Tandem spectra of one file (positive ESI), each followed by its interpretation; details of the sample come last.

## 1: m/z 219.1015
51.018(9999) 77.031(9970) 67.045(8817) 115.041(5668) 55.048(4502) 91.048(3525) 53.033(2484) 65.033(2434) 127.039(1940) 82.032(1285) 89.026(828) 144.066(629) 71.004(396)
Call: Ion formula C13H15O3+; adduct and structure open. This scan alone may not settle the call. Much of the strong signal is not assigned to this ion. It comes off at 1.5 min.

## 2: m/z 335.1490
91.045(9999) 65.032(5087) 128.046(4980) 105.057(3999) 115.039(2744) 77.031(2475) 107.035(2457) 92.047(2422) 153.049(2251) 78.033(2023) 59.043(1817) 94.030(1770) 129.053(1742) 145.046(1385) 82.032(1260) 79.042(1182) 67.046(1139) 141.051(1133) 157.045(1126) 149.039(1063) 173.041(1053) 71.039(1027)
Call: Ion formula probably C18H23O6+. This scan alone may not settle the call. Much of the strong signal is not assigned to this ion. It comes off at 1.5 min.

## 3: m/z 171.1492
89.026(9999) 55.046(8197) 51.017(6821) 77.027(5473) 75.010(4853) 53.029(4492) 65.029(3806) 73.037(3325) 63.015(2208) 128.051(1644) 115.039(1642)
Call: Ion formula probably C9H19N2O+. This scan alone may not settle the call. Much of the strong signal is not assigned to this ion. It comes off at 1.5 min.

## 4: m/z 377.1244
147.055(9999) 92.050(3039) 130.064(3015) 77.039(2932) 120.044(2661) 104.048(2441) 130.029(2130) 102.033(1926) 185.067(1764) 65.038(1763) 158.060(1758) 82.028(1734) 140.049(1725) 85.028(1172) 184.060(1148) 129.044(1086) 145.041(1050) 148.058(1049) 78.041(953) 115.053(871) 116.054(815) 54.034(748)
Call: Formula candidates: C18H22N2O5P+ (96% of fragment height). Low-mass fragments fit 92.050 C6H6N+, 85.028 C4H5O2+, 77.039 C6H5+, 54.034 C3H4N+. It comes off at 1.5 min.

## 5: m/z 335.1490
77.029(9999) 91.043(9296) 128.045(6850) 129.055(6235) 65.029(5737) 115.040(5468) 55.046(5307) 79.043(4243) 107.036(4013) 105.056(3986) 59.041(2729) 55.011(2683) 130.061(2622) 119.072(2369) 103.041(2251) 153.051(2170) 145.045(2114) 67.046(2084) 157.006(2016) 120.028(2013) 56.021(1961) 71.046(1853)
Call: Ion formula probably C18H23O6+. This scan alone may not settle the call. Much of the strong signal is not assigned to this ion. It comes off at 1.6 min.

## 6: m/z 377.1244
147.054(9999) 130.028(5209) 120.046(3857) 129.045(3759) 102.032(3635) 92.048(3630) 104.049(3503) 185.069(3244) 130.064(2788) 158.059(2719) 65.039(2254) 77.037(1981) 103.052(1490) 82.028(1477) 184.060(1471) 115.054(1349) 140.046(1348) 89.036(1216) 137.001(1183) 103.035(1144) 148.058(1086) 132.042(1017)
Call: Low-mass fragments fit 104.049 C7H6N+, 65.039 C5H5+. It comes off at 1.5 min.

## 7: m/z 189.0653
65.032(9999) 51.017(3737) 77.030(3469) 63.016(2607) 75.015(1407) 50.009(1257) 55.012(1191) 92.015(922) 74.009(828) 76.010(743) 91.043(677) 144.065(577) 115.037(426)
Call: Ion formula C10H9N2O2+; adduct and structure open. This scan alone may not settle the call. Much of the strong signal is not assigned to this ion. It comes off at 1.4 min.

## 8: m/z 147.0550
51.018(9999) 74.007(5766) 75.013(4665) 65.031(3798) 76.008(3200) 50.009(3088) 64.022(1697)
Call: Ion formula C8H7N2O+; adduct and structure open. This scan alone may not settle the call. Much of the strong signal is not assigned to this ion. It comes off at 1.4 min.

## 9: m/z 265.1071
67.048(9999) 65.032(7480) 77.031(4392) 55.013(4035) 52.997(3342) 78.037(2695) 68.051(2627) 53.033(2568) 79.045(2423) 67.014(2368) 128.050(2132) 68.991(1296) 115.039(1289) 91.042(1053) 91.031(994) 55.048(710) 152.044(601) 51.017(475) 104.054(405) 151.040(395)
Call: Ion formula C14H17O5+; adduct and structure open. This scan alone may not settle the call. Much of the strong signal is not assigned to this ion. It comes off at 1.5 min.

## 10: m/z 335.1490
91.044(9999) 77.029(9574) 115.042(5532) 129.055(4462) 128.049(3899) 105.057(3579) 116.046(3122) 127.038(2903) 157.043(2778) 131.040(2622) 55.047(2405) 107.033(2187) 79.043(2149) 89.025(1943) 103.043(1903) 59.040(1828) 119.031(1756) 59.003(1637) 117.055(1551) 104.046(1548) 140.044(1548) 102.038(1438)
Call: Ion formula probably C18H23O6+. This scan alone may not settle the call. Much of the strong signal is not assigned to this ion. It comes off at 1.5 min.

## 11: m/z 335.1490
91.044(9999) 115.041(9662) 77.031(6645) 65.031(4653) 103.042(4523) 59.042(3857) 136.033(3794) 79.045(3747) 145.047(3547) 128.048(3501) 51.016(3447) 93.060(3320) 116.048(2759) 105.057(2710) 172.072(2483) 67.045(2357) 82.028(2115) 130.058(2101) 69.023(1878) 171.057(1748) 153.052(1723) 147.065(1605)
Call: Ion formula probably C18H23O6+. This scan alone may not settle the call. Much of the strong signal is not assigned to this ion. It comes off at 1.6 min.

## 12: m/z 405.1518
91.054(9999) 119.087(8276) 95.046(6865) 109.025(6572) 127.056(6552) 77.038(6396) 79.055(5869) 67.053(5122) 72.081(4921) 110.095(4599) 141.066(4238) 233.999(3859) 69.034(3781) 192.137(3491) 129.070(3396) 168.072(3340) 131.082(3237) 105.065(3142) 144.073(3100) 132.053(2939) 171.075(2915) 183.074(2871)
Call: Low-mass fragments fit 129.070 C10H9+, 91.054 C7H7+, 79.055 C6H7+, 72.081 C4H10N+. It comes off at 1.4 min.

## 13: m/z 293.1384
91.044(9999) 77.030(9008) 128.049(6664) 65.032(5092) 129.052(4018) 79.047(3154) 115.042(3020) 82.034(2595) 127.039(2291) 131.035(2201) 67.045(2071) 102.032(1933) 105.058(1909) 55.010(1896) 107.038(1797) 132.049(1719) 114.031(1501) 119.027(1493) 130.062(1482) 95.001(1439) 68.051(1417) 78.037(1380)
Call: Ion formula probably C16H21O5+. This scan alone may not settle the call. Much of the strong signal is not assigned to this ion. It comes off at 1.6 min.

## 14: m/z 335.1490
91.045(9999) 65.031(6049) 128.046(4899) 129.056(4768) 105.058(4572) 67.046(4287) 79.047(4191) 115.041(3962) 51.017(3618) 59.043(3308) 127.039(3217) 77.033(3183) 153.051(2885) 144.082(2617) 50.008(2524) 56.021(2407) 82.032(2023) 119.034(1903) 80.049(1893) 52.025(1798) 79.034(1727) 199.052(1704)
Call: Ion formula probably C18H23O6+. This scan alone may not settle the call. Much of the strong signal is not assigned to this ion. It comes off at 1.6 min.

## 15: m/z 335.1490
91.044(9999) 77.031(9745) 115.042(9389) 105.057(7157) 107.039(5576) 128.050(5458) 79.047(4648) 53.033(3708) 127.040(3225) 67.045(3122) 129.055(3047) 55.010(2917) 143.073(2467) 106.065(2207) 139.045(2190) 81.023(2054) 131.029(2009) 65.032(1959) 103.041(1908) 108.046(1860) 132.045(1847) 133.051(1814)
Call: Ion formula probably C18H23O6+. This scan alone may not settle the call. Much of the strong signal is not assigned to this ion. It comes off at 1.6 min.

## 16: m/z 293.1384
77.037(9999)[C6H5+] 91.052(4057)[C7H7+] 115.055(3786)[C9H7+] 65.038(3464)[C5H5+] 53.038(2678)[C4H5+] 129.072(2663) 128.062(2588) 132.052(2546) 119.048(2369)[C8H7O+] 145.066(2138) 66.046(1688) 105.074(1647) 81.065(1562) 160.054(1550) 55.052(1504) 118.070(1421) 69.030(1351) 55.020(1295) 243.146(1236) 78.043(1224) 117.071(1213)[C9H9+] 107.049(1213)[C7H7O+]
Call: Ion formula probably C16H21O5+. It comes off at 1.6 min.

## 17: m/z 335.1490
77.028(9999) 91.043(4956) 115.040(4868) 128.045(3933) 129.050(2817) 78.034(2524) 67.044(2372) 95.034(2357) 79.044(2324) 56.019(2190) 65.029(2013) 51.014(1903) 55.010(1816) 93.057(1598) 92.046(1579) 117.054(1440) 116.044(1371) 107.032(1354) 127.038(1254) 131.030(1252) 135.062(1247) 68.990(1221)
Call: Ion formula probably C18H23O6+. This scan alone may not settle the call. Much of the strong signal is not assigned to this ion. It comes off at 1.5 min.

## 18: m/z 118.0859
51.022(9999)[C4H3+] 63.025(4511) 89.038(2375) 50.016(2254) 63.945(1361) 58.066(1338)[C3H8N+] 74.015(1236) 79.037(1100) 55.934(1091)
Call: Ion formula C5H12NO2+; adduct and structure open. This scan alone may not settle the call. It comes off at 1.4 min.

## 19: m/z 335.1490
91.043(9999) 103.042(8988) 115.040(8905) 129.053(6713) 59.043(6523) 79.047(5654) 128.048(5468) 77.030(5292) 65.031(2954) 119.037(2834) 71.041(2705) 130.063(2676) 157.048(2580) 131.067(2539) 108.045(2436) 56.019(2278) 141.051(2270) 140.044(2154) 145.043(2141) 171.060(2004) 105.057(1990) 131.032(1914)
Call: Ion formula probably C18H23O6+. This scan alone may not settle the call. Much of the strong signal is not assigned to this ion. It comes off at 1.5 min.

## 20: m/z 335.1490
91.054(9999)[C7H7+] 115.055(5532)[C9H7+] 105.068(4765)[C8H9+] 129.066(4582) 65.039(4004)[C5H5+] 152.059(3498) 95.093(3178) 77.038(3032)[C6H5+] 79.052(2961) 128.060(2737) 53.039(2488)[C4H5+] 149.058(2458)[C9H9O2+] 59.048(2385)[C3H7O+] 133.064(2318)[C9H9O+] 106.071(2156) 155.047(2143) 83.085(1683)[C6H11+] 135.046(1675) 136.089(1660) 71.046(1653) 139.050(1642) 95.048(1576)[C6H7O+]
Call: Likely formula C18H22O6 ([M+H]+, ion C18H23O6+). This scan alone may not settle the call. It comes off at 1.6 min.

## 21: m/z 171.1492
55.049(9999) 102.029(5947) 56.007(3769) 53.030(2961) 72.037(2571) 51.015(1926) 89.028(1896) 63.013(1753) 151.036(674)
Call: Ion formula C9H19N2O+; adduct and structure open. This scan alone may not settle the call. Much of the strong signal is not assigned to this ion. It comes off at 1.5 min.

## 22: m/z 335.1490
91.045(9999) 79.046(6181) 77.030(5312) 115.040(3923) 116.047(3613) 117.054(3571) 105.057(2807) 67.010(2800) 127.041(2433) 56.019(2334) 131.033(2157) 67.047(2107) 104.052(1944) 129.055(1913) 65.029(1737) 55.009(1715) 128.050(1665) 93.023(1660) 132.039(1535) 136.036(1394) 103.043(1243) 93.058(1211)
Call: Ion formula probably C18H23O6+. This scan alone may not settle the call. Much of the strong signal is not assigned to this ion. It comes off at 1.6 min.

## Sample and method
Organism: Antarctic bacteria
Instrument: Agilent QTOF
Sample metadata: medium: ES; treatment: lipopolysaccharide (LPS)
Data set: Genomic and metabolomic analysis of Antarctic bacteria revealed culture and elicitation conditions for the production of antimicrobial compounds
Tags: Metabolome, Antarctic, Bacteria
